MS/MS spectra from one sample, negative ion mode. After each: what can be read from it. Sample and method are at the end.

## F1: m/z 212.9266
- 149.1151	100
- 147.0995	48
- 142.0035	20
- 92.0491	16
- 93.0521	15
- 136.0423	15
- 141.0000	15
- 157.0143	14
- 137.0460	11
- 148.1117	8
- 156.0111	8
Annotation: No confident formula. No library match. The spectrum may be mixed. RT = 438 s CE 30.

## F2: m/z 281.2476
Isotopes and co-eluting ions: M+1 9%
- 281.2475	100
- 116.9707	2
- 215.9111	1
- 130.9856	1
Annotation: Tentative composition C18H33O2-. RT = 438 s CE 30.

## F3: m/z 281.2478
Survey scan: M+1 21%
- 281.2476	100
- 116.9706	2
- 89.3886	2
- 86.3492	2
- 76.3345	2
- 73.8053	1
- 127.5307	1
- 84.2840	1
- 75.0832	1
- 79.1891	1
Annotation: Tentative composition C18H33O2-. A better scan would help confirm this. RT = 443 s CE 30.

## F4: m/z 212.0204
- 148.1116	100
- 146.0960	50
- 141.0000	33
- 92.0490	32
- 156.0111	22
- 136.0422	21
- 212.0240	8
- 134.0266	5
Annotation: No confident formula. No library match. The spectrum may be mixed. RT = 447 s CE 30.

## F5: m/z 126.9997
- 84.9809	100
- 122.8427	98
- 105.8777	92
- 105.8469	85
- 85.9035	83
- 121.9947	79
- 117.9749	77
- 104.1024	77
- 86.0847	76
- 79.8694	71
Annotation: Reads as inorganic or metal-containing ion. (p = 0.65). RT = 452 s CE 30.

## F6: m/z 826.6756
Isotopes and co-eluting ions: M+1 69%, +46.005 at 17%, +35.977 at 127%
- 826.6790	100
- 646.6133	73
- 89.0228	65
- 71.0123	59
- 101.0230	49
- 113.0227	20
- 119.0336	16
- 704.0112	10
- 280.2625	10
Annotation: Precursor loses C6H12O6 to 646.6133. No confident formula. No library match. RT = 452 s CE 30.

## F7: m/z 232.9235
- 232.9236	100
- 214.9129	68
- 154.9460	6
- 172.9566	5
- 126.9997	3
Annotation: Reads as inorganic or metal-containing ion. (p = 0.80). RT = 452 s CE 30.

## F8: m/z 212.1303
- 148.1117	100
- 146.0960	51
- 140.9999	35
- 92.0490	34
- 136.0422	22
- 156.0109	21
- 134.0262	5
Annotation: No confident formula. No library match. The spectrum may be mixed. RT = 453 s CE 30.

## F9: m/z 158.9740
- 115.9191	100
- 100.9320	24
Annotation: Reads as inorganic or metal-containing ion. (p = 0.80). RT = 453 s CE 30.

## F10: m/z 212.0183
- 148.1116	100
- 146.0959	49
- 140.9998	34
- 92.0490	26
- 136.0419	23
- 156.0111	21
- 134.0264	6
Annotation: No confident formula. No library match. The spectrum may be mixed. RT = 458 s CE 30.

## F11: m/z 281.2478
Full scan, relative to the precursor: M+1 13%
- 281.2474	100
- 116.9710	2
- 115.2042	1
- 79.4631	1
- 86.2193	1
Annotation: The ion is C18H33O2-. A better scan would help confirm this. RT = 464 s CE 30.

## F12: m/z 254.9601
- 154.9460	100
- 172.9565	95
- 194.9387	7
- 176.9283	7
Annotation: Reads as inorganic or metal-containing ion. (p = 0.80) The spectrum may be mixed. RT = 470 s CE 30.

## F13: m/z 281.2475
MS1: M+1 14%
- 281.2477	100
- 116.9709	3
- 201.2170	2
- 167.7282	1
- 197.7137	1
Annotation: Tentative composition C18H33O2-. A better scan would help confirm this. RT = 472 s CE 30.

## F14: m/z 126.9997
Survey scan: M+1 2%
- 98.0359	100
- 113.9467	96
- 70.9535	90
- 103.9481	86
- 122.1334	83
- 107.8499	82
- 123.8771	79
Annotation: Reads as inorganic or metal-containing ion. (p = 0.65). RT = 473 s CE 30.

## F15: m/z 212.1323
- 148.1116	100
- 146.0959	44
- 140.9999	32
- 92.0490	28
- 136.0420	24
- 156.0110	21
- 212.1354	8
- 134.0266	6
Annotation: No confident formula. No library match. The spectrum may be mixed. RT = 475 s CE 30.

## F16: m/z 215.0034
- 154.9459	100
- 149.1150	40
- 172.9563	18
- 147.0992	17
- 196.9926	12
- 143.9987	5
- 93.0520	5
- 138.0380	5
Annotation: No confident formula. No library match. The spectrum may be mixed. RT = 475 s CE 30.

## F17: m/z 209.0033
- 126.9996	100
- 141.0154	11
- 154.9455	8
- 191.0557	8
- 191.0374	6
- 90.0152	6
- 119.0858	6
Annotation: Likely salt cluster ion: C5H7O6Na2-. A better scan would help confirm this. (p = 0.94) The spectrum may be mixed. RT = 475 s CE 30.

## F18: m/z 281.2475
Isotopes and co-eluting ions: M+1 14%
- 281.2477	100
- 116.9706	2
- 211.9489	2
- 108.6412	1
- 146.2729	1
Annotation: The ion is C18H33O2-. A better scan would help confirm this. RT = 480 s CE 30.

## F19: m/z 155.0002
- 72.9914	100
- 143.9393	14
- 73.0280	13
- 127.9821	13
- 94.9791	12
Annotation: No confident formula. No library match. The spectrum may be mixed. RT = 480 s CE 30.

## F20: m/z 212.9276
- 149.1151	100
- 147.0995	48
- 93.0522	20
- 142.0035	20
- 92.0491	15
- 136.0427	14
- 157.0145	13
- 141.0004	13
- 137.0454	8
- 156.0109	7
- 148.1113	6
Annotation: No confident formula. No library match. The spectrum may be mixed. RT = 483 s CE 30.

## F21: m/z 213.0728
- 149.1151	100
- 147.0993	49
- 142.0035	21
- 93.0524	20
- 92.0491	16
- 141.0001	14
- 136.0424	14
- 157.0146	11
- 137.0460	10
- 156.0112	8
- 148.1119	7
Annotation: No confident formula. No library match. The spectrum may be mixed. RT = 485 s CE 30.

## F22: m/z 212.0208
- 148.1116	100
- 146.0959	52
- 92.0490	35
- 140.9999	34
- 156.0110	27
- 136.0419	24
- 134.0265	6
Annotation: No confident formula. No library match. The spectrum may be mixed. RT = 485 s CE 30.

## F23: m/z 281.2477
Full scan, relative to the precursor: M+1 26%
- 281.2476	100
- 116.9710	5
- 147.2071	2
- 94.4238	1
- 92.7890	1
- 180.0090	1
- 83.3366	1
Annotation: The ion is C18H33O2-. A better scan would help confirm this. RT = 485 s CE 30.

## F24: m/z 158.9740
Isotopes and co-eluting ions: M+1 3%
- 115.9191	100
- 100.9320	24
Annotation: Reads as inorganic or metal-containing ion. (p = 0.80). RT = 486 s CE 30.

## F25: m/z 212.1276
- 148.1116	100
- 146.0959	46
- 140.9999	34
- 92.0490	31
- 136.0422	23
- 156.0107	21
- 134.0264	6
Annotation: Precursor loses CH2O2 + H2O to 148.1116. No confident formula. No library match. The spectrum may be mixed. RT = 492 s CE 30.

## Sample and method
Source: Homo sapiens
Mass spectrometer: Thermo Q Exactive Plus Orbitrap
Study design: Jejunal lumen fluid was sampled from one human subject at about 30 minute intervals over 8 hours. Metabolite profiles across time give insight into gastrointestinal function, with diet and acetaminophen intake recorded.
This injection: method: CSH, negative mode; time: time point 13; material: jejunum lumen supernatant; factor: Time point 13
Data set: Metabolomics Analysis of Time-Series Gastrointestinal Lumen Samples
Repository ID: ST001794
